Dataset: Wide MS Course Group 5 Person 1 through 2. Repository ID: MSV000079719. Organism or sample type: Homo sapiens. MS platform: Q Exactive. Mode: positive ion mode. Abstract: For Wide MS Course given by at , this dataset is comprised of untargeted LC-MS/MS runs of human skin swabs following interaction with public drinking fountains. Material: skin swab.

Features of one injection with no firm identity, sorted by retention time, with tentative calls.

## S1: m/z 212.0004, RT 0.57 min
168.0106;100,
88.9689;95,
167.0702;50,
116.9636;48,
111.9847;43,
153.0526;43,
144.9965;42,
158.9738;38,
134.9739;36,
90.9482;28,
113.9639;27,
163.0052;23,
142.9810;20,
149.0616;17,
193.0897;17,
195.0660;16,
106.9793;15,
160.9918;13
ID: Reads as iron adduct ion (FeC7H10NO3+).

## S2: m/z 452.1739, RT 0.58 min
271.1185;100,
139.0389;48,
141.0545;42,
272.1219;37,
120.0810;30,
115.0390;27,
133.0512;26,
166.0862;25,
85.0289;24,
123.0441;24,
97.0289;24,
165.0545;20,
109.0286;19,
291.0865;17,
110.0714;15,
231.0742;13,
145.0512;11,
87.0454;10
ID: Best ion formula, uncertain: C18H30NO12+.

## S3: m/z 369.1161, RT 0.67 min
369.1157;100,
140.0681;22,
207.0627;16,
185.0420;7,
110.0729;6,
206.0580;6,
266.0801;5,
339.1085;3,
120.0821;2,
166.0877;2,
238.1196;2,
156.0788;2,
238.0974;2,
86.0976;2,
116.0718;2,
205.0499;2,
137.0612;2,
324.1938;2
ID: Reads as magnesium adduct ion (MgC14H22N4O4Cl+).

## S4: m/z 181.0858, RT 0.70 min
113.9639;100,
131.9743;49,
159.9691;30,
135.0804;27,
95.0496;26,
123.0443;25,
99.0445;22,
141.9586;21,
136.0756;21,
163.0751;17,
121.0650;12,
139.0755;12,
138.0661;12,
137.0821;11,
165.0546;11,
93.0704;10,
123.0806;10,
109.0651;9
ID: Losses from the precursor: H2O to 163.0751, C2H2O to 139.0755, CH2O2 to 135.0804, C2H4O2 to 121.0650. Best ion formula, uncertain: C10H13O3+.

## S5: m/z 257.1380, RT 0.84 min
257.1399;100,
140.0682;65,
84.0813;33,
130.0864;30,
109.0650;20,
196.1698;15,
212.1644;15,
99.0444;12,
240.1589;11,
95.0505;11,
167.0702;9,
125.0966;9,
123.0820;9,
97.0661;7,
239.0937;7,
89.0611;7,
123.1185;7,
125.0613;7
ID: By mass alone: 109.0650 C7H9O+, 99.0444 C5H7O2+, 84.0813 C5H10N+.

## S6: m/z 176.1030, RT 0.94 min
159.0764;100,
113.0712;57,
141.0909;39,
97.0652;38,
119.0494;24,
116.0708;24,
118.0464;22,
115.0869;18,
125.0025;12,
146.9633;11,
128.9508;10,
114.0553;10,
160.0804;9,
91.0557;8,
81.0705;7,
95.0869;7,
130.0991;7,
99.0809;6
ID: Losses from the precursor: NH3 to 159.0764. [M+H]+ of C6H13N3O3; best candidate, uncertain: Citrulline, NC(=O)NCCCC(N)C(=O)O. Class: Carboxylic acids and derivatives.
Candidates for C6H13N3O3 [M+H]+, with the chance of each: Citrulline, NC(=O)NCCCC(N)C(=O)O, p=0.58 | something else, p=0.42

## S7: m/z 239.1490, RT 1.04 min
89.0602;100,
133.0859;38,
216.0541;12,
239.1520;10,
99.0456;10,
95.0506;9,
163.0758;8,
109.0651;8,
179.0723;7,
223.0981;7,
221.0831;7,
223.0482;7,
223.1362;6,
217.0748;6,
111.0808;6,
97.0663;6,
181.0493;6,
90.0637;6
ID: [M+H]+ of C10H22O6; a weak lead is pentaethylene glycol, OCCOCCOCCOCCOCCO or something close to it. This scan alone may not settle the call.
Candidates for C10H22O6 [M+H]+, with the chance of each: pentaethylene glycol, OCCOCCOCCOCCOCCO, p=0.39 | something else, p=0.61

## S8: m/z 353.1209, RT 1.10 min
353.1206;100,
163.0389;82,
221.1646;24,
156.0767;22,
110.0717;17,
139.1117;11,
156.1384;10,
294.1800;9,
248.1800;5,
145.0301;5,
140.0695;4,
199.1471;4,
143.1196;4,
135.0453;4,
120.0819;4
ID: [M+Na]+ of C15H22O8; a weak lead is COc1cc(CCO)ccc1OC1OC(CO)C(O)C(O)C1O or something close to it. Another ion of the same compound would help confirm this.

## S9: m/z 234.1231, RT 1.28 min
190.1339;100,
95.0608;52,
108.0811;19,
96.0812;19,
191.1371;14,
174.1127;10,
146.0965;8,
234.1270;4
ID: Losses from the precursor: CO2 to 190.1339. Best ion formula, uncertain: C12H16N3O2+.
Candidates for C12H15N3O2 [M+H]+, with the chance of each: Cc1ccc(C)n1C(Cc1cnc[nH]1)C(=O)O, p=0.41 | Cc1cc(C(=O)O)c(C)n1CCc1cnc[nH]1, p=0.09 | something else, p=0.50

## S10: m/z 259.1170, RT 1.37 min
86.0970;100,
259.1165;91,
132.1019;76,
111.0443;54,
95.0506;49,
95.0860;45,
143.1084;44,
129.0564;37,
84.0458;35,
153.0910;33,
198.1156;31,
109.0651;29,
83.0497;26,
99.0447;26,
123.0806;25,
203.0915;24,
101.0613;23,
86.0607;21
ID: By mass alone: 111.0443 C6H7O2+, 95.0860 C7H11+, 86.0970 C5H12N+.

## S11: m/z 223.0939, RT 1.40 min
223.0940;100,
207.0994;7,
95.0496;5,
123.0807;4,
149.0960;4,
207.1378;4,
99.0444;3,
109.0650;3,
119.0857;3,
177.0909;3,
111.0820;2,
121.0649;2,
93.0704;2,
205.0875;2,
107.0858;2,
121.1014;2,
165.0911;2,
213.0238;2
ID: Best ion formula, uncertain: C10H16NaO4+.

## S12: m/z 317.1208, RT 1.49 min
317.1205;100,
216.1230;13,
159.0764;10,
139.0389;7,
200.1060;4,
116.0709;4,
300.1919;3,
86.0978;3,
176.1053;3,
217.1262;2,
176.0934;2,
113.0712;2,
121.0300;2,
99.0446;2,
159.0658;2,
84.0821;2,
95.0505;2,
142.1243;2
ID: By mass alone: 159.0764 C6H11N2O3+, 116.0709 C5H10NO2+, 113.0712 C5H9N2O+.

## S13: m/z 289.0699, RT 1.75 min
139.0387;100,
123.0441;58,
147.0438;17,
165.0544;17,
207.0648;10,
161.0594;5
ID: C15H13O6+; most likely C15H12O6 as [M+H]+. No structure assigned. Class: Flavonoids.
Candidates, with the chance of each: O=C1C=CC(C2Oc3cc(O)cc(O)c3CC2O)=CC1=O as [M+H]+, p=0.18 | Epigallocatechin, Oc1cc(O)c2c(c1)OC(c1cc(O)c(O)c(O)c1)C(O)C2 as [M+H-H2O]+, p=0.05 | Oc1ccc2c(c1)OC1c3c(O)cc(O)cc3OC2C1O as [M+H]+, p=0.03 | something else, p=0.74

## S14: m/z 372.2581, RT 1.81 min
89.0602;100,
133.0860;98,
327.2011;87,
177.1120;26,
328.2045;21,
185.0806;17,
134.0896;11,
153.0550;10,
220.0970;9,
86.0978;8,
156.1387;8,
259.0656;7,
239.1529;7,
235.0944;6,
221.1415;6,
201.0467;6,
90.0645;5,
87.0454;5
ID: Losses from the precursor: C2H7N to 327.2011. C16H38NO8+; most likely C16H34O8 as [M+NH4]+. No structure assigned. Class: Organooxygen compounds.
Candidates for C16H34O8 [M+NH4]+, with the chance of each: CCOCCOCCOCCOCCOCCOCCOCCO, p=0.30 | CCC(O)COCCOCCOCCOCCOCCOCCO, p=0.05 | something else, p=0.65

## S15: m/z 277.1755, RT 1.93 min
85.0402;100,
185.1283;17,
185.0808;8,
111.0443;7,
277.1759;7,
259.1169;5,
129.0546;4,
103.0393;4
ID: Best ion formula, uncertain: C12H25N2O5+. Another ion of the same compound would help confirm this.

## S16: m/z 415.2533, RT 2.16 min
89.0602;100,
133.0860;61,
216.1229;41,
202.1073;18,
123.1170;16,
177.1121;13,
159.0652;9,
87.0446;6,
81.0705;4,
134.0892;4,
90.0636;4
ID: Main product ions: 177.1121 C8H17O4+, 133.0860 C6H13O3+, 123.1170 C9H15+, 89.0602 C4H9O2+. [M+H]+ of C18H38O10, probably Nonaethylene glycol, OCCOCCOCCOCCOCCOCCOCCOCCOCCO. Class: Organooxygen compounds.
Candidates for C18H38O10 [M+H]+, with the chance of each: Nonaethylene glycol, OCCOCCOCCOCCOCCOCCOCCOCCOCCO, p=0.86 | something else, p=0.14

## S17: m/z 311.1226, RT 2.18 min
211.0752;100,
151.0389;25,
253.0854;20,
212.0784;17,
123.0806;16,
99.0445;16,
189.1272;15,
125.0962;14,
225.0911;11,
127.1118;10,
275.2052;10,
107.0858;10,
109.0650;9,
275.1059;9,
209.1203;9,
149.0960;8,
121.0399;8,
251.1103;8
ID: By mass alone: 109.0650 C7H9O+, 107.0858 C8H11+, 99.0445 C5H7O2+.

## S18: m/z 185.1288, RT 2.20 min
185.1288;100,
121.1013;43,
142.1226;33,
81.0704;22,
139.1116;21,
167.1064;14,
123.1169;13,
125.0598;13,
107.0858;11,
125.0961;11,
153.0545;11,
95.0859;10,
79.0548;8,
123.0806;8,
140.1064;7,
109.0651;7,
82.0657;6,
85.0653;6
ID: Losses from the precursor: HNCO to 142.1226, CH3NO to 140.1064. Ion formula C9H17N2O2+; adduct and structure open. Another ion of the same compound would help confirm this.

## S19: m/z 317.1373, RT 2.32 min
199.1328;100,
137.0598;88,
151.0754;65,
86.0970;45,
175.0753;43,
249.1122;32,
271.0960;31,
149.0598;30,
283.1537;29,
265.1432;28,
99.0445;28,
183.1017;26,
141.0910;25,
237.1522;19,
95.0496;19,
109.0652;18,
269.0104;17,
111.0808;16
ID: Losses from the precursor: C2H6O to 271.0960. By mass alone: 99.0445 C5H7O2+, 95.0496 C6H7O+, 86.0970 C5H12N+. Formula candidates: C12H22N4O4P+ (84% of fragment height).

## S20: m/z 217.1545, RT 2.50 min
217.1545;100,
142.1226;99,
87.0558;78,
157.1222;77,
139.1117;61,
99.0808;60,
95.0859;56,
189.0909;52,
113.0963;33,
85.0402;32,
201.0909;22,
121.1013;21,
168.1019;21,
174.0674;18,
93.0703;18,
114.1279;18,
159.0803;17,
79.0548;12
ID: Losses from the precursor: C2H5NO2 to 142.1226. Best ion formula, uncertain: C10H21N2O3+.

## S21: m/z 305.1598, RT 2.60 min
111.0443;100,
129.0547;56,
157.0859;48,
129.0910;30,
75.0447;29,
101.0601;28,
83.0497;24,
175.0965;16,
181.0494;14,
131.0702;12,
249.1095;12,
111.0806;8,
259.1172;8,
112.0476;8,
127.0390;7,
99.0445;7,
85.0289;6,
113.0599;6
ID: Best ion formula, uncertain: C14H25O7+.

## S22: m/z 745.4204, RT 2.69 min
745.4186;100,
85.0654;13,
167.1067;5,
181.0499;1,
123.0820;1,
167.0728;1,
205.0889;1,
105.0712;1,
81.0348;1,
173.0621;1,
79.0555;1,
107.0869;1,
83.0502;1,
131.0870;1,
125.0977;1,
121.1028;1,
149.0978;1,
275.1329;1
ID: [M+Na]+ of C32H66O17, probably HO-PEG16-OH, OCCOCCOCCOCCOCCOCCOCCOCCOCCOCCOCCOCCOCCOCCOCCOCCO. Class: Organooxygen compounds. Another ion of the same compound would help confirm this.

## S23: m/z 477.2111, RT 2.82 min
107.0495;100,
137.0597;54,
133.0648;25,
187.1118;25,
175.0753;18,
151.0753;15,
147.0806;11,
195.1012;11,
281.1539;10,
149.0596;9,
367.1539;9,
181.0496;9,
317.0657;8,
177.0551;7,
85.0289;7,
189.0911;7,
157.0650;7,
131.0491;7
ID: C25H33O9+; most likely C25H32O9 as [M+H]+. No structure assigned.

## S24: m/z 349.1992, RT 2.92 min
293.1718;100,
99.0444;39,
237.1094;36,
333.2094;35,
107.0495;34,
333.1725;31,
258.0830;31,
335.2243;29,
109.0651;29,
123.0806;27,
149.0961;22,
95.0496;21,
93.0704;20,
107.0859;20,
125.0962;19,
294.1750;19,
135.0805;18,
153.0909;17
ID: Best ion formula, uncertain: C18H30NaO5+. Another ion of the same compound would help confirm this.

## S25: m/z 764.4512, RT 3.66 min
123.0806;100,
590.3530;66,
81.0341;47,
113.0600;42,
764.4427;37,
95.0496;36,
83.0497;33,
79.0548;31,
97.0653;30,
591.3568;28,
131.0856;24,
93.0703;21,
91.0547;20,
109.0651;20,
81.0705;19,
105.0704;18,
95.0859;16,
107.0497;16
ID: By mass alone: 113.0600 C6H9O2+, 95.0496 C6H7O+, 81.0341 C5H5O+.
